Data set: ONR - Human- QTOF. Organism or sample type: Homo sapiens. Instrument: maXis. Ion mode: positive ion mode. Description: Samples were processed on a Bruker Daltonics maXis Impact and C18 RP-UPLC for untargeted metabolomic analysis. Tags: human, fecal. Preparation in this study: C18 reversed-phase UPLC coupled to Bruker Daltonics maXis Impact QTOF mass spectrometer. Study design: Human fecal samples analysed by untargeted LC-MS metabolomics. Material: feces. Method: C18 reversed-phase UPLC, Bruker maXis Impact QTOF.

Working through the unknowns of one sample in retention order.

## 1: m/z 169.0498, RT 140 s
{"peakList": [[68.998, 0.20, "C3HO2+"], [81.035, 0.04, "C5H5O+ (C3H4O3 lost)"], [84.960, 0.31], [111.008, 1.00, "C5H3O3+ (C3H6O lost)"], [112.013, 0.05], [126.032, 0.29], [127.036, 0.05], [141.055, 0.23, "C7H9O3+ (CO lost)"]]}
Annotation?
[M+H]+ of C8H8O4; best candidate, uncertain: 2,6-Dimethoxyquinone, COC1=CC(=O)C=C(OC)C1=O. Likely class: Organooxygen compounds. Estimated probability 0.60.
Structure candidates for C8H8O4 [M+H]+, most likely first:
- 2,6-Dimethoxyquinone, COC1=CC(=O)C=C(OC)C1=O (60%)
- 2,5-Dimethoxy-1,4-benzoquinone, COC1=CC(=O)C(OC)=CC1=O (14%)
- 4,5-dimethoxycyclohexa-3,5-diene-1,2-dione, COC1=CC(=O)C(=O)C=C1OC (5%)
- 3,5-dimethoxycyclohexa-3,5-diene-1,2-dione, COC1=CC(=O)C(=O)C(OC)=C1 (4%)
- none of these (17%)

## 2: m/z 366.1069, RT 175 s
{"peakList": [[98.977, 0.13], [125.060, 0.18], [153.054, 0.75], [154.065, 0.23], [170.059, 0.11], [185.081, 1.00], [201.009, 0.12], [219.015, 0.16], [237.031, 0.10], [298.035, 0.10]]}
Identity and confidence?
No confident match or formula.

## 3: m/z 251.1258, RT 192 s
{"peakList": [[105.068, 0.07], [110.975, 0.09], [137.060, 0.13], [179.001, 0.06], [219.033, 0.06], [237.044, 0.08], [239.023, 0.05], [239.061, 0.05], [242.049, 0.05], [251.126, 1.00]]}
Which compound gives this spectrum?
Best ion formula, uncertain: C12H20NaO4+. A better scan would help confirm this.

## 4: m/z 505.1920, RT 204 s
{"peakList": [[103.039, 0.50, "C4H7O3+"], [109.028, 0.23, "C6H5O2+"], [127.039, 0.78, "C6H7O3+"], [145.050, 0.38, "C6H9O4+"], [181.086, 1.00, "C10H13O3+"], [209.081, 0.30, "C11H13O4+"], [223.095, 0.23, "C12H15O4+"], [261.113, 0.36, "C15H17O4+"], [289.107, 0.54], [307.116, 0.34, "C16H19O6+"]]}
What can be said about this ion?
C22H33O13+; most likely C22H32O13 as [M+H]+. No structure assigned. Estimated probability 0.89.

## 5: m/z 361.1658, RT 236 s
{"peakList": [[121.065, 0.14, "C8H9O+"], [137.061, 0.34, "C8H9O2+"], [151.077, 0.15, "C9H11O2+"], [161.060, 0.30, "C10H9O2+"], [163.077, 0.17, "C10H11O2+"], [167.070, 1.00, "C9H11O3+"], [181.051, 0.37, "C9H9O4+"], [181.086, 0.38, "C10H13O3+"], [225.090, 0.17, "C15H13O2+"], [283.131, 0.16, "C18H19O3+ (C2H6O3 lost)"]]}
Identity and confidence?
C20H25O6+; most likely C20H24O6 as [M+H]+. No structure assigned. Estimated probability 0.82.

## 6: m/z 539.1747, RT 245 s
{"peakList": [[181.051, 0.15, "C9H9O4+"], [267.086, 0.12], [291.120, 0.31], [307.152, 1.00, "C15H24NaO5+"], [308.154, 0.16], [329.085, 0.32], [409.092, 0.09], [477.172, 0.12, "C22H30NaO10+ (CH2O3 lost)"], [537.300, 0.16], [539.174, 0.81, "precursor"]]}
Which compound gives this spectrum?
C23H32NaO13+; most likely C23H32O13 as [M+Na]+. No structure assigned. A better scan would help confirm this. Estimated probability 0.82.
Structure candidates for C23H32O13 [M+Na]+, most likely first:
- COc1cc(C=CCO)cc(OC)c1OC1OC(COC(=O)CC(C)(O)CC(=O)O)C(O)C(O)C1O (36%)
- COC(=O)CCc1ccc(OC)cc1OC1OC(COC(=O)CC(C)(O)CC(=O)O)C(O)C(O)C1O (4%)
- none of these (60%)

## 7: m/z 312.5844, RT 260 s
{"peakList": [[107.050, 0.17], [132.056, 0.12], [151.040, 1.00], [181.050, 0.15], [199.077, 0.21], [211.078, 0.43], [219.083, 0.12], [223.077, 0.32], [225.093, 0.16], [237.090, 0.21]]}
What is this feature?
No confident match or formula.

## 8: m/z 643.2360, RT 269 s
{"peakList": [[167.072, 0.16, "C9H11O3+"], [181.051, 0.05, "C9H9O4+"], [333.063, 0.09, "C16H13O8+"], [335.184, 0.16], [387.147, 0.06], [417.155, 0.10], [581.239, 0.14, "C30H38NaO10+ (CH2O3 lost)"], [582.244, 0.05], [583.221, 0.04], [643.237, 1.00, "precursor"]]}
Which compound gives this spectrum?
Best ion formula, uncertain: C31H40NaO13+. A better scan would help confirm this. Estimated probability 0.73.

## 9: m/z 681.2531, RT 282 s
{"peakList": [[205.048, 0.09, "C9H10NaO4+"], [245.076, 0.03], [349.197, 0.04], [351.215, 0.05], [365.189, 0.04], [367.210, 0.06], [383.096, 0.05], [501.189, 0.03, "C28H30NaO7+"], [679.383, 0.03], [681.253, 1.00, "precursor"]]}
Best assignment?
C34H42NaO13+; most likely C34H42O13 as [M+Na]+. No structure assigned. This ion alone may not settle the call. Estimated probability 0.72.

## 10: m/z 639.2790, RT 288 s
{"peakList": [[167.073, 0.09], [181.050, 0.15, "C9H9O4+"], [209.079, 0.06, "C9H14NaO4+"], [297.174, 0.05], [323.182, 0.05], [636.309, 0.10], [636.375, 0.09], [637.226, 0.11], [637.367, 0.28], [639.279, 1.00, "precursor"]]}
Annotation?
Best ion formula, uncertain: C33H44NaO11+. This ion alone may not settle the call. Estimated probability 0.71.

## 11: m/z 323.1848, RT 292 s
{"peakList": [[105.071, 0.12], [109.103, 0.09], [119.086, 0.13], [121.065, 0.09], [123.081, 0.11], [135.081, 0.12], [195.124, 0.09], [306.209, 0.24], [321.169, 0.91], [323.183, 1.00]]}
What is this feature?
Fragments with one fitting formula: 109.103 C8H13+, 105.071 C8H9+. Tentative formulas, best first: C18H27O5+ (77% of fragment height).

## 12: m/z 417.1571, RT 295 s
{"peakList": [[107.049, 0.16, "C7H7O+"], [139.077, 0.16, "C8H11O2+"], [163.077, 0.31, "C10H11O2+"], [167.070, 0.51, "C9H11O3+"], [181.051, 1.00, "C9H9O4+"], [191.069, 0.95, "C11H11O3+"], [213.110, 0.28], [351.213, 0.22], [401.229, 0.16], [415.218, 0.20]]}
Best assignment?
Best ion formula, uncertain: C22H25O8+. A better scan would help confirm this. Estimated probability 0.76.

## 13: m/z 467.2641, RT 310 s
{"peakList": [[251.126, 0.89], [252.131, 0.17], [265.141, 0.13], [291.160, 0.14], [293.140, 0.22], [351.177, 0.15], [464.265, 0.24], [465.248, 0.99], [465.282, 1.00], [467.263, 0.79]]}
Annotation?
C23H40NaO8+; most likely C23H40O8 as [M+Na]+. No structure assigned.

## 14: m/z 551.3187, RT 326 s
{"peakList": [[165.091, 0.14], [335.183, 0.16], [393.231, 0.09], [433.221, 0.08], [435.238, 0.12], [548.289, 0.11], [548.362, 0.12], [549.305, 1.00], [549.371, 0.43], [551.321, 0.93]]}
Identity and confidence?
Best ion formula, uncertain: C28H48NaO9+.

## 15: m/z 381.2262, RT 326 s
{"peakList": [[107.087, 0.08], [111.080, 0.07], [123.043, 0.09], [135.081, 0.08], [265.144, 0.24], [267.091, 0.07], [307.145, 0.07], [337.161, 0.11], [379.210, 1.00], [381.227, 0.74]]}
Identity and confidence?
Fragments with one fitting formula: 107.087 C8H11+.
